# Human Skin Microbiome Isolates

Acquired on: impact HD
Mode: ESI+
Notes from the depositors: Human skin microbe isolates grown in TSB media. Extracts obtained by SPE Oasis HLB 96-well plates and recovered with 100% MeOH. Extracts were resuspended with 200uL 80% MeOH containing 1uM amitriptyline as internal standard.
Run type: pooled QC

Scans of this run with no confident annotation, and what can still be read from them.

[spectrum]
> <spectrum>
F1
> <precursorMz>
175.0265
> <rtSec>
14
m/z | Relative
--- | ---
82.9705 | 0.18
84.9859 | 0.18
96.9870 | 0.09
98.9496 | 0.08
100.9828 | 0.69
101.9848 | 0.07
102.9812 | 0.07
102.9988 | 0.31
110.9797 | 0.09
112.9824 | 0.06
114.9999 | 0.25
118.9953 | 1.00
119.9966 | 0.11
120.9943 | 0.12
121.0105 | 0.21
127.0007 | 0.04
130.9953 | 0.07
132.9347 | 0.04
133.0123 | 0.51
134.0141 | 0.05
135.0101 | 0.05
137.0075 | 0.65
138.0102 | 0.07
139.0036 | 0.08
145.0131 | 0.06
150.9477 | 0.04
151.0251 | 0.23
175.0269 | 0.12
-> Neutral losses: 3 H2O to 120.9943.

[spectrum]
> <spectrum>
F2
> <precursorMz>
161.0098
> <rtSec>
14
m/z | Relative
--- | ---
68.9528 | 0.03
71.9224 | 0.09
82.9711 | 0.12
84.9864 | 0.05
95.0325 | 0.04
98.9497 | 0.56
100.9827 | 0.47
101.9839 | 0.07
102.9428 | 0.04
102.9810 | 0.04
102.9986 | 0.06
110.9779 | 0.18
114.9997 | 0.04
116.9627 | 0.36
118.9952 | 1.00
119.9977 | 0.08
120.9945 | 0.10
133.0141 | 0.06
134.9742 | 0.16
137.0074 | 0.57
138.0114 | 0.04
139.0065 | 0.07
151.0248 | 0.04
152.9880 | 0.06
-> Reads as inorganic or metal-containing ion. Confidence 0.80.

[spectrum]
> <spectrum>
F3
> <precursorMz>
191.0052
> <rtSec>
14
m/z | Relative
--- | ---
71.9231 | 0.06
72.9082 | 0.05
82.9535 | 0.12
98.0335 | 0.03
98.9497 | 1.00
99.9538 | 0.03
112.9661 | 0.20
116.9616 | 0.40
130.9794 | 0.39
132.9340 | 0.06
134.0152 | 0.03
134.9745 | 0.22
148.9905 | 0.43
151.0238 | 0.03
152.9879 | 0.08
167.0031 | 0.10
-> Reads as inorganic or metal-containing ion. Confidence 0.80.

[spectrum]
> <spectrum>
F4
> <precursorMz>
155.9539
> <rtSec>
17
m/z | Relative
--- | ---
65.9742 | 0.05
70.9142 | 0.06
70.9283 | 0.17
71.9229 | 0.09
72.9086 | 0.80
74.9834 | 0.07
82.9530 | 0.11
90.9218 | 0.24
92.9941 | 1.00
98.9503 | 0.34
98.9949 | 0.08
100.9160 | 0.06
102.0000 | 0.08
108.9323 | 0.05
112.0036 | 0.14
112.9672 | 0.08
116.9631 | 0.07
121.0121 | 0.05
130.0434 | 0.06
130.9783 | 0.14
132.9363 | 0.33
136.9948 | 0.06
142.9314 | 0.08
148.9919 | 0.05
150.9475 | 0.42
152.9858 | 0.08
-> Reads as inorganic or metal-containing ion. Confidence 0.80.

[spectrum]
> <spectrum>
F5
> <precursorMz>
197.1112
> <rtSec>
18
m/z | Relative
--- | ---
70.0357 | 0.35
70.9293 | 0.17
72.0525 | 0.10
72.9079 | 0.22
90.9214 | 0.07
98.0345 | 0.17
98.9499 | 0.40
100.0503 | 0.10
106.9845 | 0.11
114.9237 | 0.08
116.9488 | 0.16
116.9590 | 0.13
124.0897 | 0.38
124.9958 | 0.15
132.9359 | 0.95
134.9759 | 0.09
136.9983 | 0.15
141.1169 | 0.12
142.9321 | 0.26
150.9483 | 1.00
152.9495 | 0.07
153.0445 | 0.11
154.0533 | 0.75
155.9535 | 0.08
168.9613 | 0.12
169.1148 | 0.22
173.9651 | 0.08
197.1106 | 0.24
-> Neutral losses: CO to 169.1148.

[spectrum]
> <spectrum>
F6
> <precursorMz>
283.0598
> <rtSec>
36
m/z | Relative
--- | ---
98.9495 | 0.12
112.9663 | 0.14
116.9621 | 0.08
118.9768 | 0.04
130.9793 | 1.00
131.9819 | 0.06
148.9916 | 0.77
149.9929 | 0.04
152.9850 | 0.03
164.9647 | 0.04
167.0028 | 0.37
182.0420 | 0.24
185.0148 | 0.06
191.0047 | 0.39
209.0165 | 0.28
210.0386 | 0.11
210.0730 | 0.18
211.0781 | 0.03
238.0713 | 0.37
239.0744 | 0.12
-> Reads as inorganic or metal-containing ion. Confidence 0.80.

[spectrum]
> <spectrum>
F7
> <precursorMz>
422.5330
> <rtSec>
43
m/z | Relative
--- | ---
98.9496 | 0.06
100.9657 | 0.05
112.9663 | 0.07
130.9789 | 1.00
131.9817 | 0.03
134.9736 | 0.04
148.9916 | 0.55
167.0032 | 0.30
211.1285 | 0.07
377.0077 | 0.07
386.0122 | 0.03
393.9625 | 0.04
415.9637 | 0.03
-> Reads as inorganic or metal-containing ion. Confidence 0.80.

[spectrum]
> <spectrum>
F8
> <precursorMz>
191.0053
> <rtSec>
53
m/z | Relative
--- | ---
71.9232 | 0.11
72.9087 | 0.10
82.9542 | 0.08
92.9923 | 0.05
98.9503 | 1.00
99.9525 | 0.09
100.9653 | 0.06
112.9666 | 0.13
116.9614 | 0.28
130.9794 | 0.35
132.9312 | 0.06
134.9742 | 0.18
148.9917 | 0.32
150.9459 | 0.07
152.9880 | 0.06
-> Reads as inorganic or metal-containing ion. Confidence 0.80.

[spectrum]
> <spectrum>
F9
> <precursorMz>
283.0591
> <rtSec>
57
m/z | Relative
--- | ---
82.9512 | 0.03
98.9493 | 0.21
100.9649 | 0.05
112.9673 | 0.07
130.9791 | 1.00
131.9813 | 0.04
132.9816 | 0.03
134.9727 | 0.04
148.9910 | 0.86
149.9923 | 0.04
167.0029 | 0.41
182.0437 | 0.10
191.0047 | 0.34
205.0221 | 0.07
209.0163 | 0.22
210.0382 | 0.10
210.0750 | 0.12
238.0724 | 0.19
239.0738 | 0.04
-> Reads as inorganic or metal-containing ion. Confidence 0.80.

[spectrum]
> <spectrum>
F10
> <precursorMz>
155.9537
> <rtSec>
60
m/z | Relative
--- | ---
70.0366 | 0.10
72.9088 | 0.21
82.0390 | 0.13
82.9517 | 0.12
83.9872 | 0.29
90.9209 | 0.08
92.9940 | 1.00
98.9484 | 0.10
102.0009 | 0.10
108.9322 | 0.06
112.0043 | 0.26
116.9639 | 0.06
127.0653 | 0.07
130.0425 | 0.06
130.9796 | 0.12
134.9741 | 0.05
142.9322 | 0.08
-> Reads as inorganic or metal-containing ion. Confidence 0.80.

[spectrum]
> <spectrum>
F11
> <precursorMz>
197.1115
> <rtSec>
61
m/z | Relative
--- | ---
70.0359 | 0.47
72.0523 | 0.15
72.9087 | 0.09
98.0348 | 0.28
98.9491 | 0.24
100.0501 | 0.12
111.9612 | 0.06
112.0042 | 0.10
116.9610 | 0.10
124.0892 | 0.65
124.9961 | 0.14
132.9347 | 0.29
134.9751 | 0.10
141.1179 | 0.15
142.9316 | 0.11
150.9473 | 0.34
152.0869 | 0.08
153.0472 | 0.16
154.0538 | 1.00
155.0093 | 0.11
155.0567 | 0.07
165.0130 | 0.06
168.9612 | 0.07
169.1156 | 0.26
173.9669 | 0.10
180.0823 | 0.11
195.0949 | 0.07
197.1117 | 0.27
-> Neutral losses: CO to 169.1156.

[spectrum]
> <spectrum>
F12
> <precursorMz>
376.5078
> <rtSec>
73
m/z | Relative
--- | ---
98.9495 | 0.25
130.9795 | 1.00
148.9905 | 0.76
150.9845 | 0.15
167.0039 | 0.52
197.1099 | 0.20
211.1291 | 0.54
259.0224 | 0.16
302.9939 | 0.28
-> Reads as inorganic or metal-containing ion. This scan alone may not settle the call. Confidence 0.78.

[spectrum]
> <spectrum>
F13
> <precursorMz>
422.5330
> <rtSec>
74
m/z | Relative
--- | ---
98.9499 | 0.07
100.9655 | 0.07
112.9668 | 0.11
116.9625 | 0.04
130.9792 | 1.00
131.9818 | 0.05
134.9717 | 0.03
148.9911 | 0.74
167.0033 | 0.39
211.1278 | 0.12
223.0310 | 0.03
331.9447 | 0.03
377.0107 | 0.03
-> Reads as inorganic or metal-containing ion. Confidence 0.80.

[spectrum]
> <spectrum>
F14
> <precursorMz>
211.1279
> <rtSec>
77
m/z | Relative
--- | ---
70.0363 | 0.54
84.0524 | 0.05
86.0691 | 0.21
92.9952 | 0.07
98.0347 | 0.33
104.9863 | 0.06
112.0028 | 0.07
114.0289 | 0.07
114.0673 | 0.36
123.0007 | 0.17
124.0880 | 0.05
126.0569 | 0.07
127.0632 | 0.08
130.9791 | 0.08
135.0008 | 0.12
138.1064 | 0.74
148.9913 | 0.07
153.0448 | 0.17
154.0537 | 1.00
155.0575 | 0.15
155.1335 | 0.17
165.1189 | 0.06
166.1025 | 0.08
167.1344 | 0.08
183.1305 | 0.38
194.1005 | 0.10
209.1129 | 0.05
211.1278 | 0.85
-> Neutral losses: NH3 to 194.1005.

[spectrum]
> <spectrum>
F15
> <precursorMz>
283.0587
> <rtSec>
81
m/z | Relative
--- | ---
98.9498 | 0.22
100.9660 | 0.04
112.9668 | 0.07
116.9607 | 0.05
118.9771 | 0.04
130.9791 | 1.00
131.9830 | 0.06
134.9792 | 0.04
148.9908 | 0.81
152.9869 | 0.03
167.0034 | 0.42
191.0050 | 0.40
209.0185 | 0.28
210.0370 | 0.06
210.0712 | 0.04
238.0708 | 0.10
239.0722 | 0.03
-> Reads as inorganic or metal-containing ion. Confidence 0.80.

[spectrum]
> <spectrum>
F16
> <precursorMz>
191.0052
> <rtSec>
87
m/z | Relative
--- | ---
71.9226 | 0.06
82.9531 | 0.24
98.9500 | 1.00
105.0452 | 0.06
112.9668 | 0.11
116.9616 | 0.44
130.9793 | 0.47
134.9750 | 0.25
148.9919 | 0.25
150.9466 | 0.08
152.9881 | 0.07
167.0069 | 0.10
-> Reads as inorganic or metal-containing ion. Confidence 0.80.

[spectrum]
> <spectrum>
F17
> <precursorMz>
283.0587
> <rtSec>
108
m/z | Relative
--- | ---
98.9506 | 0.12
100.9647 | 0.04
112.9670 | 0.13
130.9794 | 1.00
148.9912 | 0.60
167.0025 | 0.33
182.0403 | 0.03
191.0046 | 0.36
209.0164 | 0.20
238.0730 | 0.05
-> Reads as inorganic or metal-containing ion. Confidence 0.80.

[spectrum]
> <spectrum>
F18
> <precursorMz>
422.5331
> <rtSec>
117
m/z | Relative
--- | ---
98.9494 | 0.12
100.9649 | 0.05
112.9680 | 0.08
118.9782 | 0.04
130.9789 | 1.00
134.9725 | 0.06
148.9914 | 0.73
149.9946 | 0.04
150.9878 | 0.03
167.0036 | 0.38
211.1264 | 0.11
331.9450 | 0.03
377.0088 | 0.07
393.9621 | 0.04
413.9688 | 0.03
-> Reads as inorganic or metal-containing ion. Confidence 0.80.

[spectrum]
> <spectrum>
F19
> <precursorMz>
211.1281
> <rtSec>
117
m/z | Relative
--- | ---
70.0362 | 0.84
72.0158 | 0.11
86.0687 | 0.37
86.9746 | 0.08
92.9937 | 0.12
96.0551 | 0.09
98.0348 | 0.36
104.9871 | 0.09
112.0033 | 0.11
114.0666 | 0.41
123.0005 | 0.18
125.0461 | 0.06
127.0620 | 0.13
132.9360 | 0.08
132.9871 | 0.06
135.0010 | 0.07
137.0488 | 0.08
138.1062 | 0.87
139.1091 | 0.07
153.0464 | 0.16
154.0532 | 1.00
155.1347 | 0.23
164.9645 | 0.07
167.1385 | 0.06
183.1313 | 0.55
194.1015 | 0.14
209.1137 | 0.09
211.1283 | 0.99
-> Neutral losses: NH3 to 194.1015.
